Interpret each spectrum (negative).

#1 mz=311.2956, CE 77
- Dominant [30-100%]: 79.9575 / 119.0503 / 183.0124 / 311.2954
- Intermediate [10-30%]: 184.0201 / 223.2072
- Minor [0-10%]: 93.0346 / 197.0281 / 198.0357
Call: Likely formula C20H40O2 ([M-H]-, ion C20H39O2-). The spectrum may be mixed. Observed at 50 s.

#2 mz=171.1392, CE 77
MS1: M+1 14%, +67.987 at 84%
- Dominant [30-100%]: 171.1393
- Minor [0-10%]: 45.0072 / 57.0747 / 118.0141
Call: Ion formula C10H19O2-; adduct and structure open. Observed at 50 s.

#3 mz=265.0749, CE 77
- Dominant [30-100%]: 59.0139 [C2H3O2-] / 96.9602 [HO4S-]
- Intermediate [10-30%]: 79.9575
- Minor [0-10%]: 74.9892 / 95.9525
Call: Ion formula probably C10H17O6S-. Observed at 50 s.

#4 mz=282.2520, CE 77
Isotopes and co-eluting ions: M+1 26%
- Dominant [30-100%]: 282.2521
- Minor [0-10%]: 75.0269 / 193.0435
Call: Ion formula probably C18H33O2-. What was isolated is the M+1 isotope of that ion. Observed at 49 s.

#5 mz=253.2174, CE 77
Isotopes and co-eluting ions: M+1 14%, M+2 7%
- Dominant [30-100%]: 253.2172 [C16H29O2- (precursor)]
- Minor [0-10%]: 209.1556 [C13H21O2-] / 219.1323
Call: Likely formula C16H30O2 ([M-H]-, ion C16H29O2-). A better scan would help confirm this. Observed at 51 s.

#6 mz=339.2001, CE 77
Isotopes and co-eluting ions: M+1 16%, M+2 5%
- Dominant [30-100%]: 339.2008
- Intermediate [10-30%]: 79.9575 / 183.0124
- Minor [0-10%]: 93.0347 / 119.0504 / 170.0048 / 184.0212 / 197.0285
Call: Reads as calcium adduct ion (CaC13H35N2O3S-). Observed at 50 s.

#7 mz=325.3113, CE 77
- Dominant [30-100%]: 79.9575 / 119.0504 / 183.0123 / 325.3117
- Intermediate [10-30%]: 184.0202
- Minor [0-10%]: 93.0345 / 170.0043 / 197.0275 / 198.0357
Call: Ion formula probably C21H41O2-. The spectrum may be mixed. Observed at 50 s.

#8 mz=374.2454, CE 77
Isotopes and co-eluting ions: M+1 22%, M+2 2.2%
- Dominant [30-100%]: 374.2458 [C21H32N3O3- (precursor)]
- Minor [0-10%]: 232.1094 [C12H14N3O2-] / 289.1800 / 290.1874 [C16H24N3O2-] / 316.1678 [C17H22N3O3-]
Call: [M-H]- of C21H33N3O3; best candidate, uncertain: CC(C)(C)C(=O)Nc1cc(NC(=O)C(C)(C)C)cc(NC(=O)C(C)(C)C)c1. Likely class: Benzene and substituted derivatives. Observed at 52 s.
Candidates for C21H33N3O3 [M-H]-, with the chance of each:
55% CC(C)(C)C(=O)Nc1cc(NC(=O)C(C)(C)C)cc(NC(=O)C(C)(C)C)c1
45% other

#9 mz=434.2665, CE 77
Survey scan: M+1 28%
- Dominant [30-100%]: 374.2460 [C21H32N3O3-]
- Minor [0-10%]: 59.0140 [C2H3O2-] / 99.9012 / 134.0517 / 246.7873 / 357.3214
Call: Ion formula probably C23H36N3O5-. Observed at 52 s.

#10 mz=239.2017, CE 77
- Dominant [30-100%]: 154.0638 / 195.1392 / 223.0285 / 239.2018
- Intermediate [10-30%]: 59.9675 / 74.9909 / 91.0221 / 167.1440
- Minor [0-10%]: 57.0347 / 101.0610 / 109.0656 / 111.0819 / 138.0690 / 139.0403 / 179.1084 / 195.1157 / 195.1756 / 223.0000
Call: Ion formula C15H27O2-; adduct and structure open. The spectrum may be mixed. Observed at 50 s.

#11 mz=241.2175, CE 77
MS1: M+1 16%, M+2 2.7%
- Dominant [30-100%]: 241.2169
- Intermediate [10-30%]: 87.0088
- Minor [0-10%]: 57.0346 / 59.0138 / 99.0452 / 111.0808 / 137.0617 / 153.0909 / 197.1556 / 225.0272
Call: Ion formula C15H29O2-; adduct and structure open. Possibly formed in the source. Observed at 52 s.

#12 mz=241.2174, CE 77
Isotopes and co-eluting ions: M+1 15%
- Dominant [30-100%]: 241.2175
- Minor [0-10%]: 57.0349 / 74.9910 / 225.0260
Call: Ion formula probably C15H29O2-. Observed at 49 s.

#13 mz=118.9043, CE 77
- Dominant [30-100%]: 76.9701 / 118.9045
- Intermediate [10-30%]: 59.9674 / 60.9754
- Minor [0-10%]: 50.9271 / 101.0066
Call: Likely inorganic or metal-containing ion. Observed at 49 s.

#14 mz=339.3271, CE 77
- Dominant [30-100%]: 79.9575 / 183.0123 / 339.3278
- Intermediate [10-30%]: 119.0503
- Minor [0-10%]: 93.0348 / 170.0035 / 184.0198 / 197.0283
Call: Ion formula probably C22H43O2-. The spectrum may be mixed. Observed at 49 s.

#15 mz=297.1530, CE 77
- Dominant [30-100%]: 297.1536 [C16H25O3S- (precursor)]
- Intermediate [10-30%]: 79.9575 / 119.0503 [C8H7O-] / 183.0124 [C8H7O3S-]
- Minor [0-10%]: 57.0347 [C3H5O-] / 59.0140 [C2H3O2-] / 93.0351 [C6H5O-] / 101.0609 [C5H9O2-] / 140.0841 / 184.0195 [C8H8O3S-•] / 197.1545 [C12H21O2-] / 253.2551 / 279.2341 / 283.3494
Call: Tentatively 4-decan-3-ylbenzenesulfonic acid, CCCCCCCC(CC)c1ccc(S(=O)(=O)O)cc1 or a related isomer (C16H26O3S, [M-H]-). Likely class: Benzene and substituted derivatives. The spectrum may be mixed. Observed at 52 s.
Candidates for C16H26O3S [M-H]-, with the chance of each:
26% 4-decan-3-ylbenzenesulfonic acid, CCCCCCCC(CC)c1ccc(S(=O)(=O)O)cc1
13% 4-decan-5-ylbenzenesulfonic acid, CCCCCC(CCCC)c1ccc(S(=O)(=O)O)cc1
10% C10-LAS, CCCCCCC(CCC)c1ccc(S(=O)(=O)O)cc1
9% 4-decan-2-ylbenzenesulfonic acid, CCCCCCCCC(C)c1ccc(S(=O)(=O)O)cc1
42% other

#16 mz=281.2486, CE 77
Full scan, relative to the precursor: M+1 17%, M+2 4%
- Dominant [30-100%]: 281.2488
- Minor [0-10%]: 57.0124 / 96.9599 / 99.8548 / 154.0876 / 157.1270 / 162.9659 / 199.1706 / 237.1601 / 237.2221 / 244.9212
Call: Ion formula probably C18H33O2-. Possibly formed in the source. Observed at 51 s.

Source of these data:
Source: Escherichia coli
Mass spectrometer: Thermo Orbitrap Exploris 240
Preparation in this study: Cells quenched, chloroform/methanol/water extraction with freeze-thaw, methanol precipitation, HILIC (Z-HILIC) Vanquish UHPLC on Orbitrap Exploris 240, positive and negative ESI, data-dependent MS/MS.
Material: bacterial cell pellet
Time: 4 h
Strain: clinical isolate
Treatment: untreated growth control
Study: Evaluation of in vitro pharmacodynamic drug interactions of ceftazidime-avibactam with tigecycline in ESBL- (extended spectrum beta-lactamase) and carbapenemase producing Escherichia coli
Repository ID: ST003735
